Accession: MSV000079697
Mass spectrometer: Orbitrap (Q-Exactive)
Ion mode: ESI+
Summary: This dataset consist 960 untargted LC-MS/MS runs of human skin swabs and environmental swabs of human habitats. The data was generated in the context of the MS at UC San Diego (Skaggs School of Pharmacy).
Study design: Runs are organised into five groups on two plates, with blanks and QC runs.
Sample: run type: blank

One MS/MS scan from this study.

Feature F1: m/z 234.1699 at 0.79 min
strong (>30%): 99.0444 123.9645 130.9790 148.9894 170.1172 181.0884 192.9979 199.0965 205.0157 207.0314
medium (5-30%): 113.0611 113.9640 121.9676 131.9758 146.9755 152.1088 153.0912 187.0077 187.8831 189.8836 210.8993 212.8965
Tentative composition C11H24NO4+. A better scan would help confirm this. Much of the strong signal is not assigned to this ion.
